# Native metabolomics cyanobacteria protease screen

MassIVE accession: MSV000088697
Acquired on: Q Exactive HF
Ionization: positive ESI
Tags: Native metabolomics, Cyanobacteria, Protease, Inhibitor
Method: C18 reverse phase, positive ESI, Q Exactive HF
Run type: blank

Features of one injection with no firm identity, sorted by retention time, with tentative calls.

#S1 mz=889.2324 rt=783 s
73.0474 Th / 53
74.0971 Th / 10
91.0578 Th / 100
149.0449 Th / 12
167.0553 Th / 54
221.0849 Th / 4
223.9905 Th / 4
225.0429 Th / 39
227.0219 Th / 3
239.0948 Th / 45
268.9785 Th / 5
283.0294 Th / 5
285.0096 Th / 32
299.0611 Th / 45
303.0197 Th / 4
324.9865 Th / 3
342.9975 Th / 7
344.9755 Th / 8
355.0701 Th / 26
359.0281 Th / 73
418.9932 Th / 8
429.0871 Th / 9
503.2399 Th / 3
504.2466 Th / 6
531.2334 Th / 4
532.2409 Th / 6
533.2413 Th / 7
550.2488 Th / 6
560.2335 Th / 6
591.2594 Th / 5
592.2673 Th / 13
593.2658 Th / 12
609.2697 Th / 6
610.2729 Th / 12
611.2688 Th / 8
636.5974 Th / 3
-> Likely siloxane background ion. Confidence 0.95.

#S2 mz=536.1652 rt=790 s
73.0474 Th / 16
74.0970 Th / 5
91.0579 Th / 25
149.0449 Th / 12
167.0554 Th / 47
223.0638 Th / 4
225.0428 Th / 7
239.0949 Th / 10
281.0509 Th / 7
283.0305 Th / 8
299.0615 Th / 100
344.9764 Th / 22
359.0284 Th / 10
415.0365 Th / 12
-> Likely siloxane background ion. Confidence 0.95.

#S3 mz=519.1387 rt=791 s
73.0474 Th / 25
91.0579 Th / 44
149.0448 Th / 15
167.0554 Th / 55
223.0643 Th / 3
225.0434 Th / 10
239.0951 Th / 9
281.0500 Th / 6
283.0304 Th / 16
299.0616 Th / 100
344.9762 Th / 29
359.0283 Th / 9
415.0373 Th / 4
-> Likely siloxane background ion. Confidence 0.95.

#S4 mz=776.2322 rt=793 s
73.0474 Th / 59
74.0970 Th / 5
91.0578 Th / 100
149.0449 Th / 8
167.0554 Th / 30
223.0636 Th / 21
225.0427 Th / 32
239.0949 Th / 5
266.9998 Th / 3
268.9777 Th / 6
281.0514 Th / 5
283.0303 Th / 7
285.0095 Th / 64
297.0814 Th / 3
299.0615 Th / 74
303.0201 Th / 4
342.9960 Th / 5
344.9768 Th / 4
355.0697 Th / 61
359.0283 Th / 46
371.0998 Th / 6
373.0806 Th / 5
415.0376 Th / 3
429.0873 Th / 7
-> Likely siloxane background ion. Confidence 0.95.

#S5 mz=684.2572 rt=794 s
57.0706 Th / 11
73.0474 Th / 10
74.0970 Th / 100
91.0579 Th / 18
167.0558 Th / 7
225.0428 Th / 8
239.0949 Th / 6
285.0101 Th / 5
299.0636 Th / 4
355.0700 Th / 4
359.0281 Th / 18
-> By mass alone: 74.0970 C4H12N+, 57.0706 C4H9+.

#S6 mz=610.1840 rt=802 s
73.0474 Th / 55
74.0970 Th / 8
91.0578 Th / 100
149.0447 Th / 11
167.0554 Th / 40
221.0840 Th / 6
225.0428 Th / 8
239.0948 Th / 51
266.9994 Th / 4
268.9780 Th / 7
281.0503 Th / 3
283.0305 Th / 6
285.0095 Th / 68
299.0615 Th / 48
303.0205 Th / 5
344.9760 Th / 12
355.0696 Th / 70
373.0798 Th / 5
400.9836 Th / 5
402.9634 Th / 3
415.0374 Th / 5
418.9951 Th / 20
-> Likely siloxane background ion. Confidence 0.95.

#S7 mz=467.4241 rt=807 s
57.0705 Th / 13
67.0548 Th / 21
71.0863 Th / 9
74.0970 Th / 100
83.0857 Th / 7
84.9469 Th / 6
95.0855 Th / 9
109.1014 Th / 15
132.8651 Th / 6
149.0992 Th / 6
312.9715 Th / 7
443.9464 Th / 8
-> By mass alone: 109.1014 C8H13+, 95.0855 C7H11+, 83.0857 C6H11+, 74.0970 C4H12N+, 71.0863 C5H11+, 67.0548 C5H7+, 57.0705 C4H9+.

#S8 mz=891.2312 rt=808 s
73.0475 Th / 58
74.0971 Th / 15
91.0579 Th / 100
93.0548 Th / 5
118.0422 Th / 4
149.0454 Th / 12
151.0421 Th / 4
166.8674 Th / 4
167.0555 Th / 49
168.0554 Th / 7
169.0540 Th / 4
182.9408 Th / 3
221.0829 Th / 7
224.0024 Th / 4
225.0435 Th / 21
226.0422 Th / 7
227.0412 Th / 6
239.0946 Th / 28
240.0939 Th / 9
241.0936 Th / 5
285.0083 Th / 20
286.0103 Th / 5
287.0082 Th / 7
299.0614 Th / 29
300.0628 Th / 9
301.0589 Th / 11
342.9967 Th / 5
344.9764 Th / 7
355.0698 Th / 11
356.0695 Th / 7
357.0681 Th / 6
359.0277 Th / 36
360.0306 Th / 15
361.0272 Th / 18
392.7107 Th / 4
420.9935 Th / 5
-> Likely siloxane background ion. Confidence 0.95.
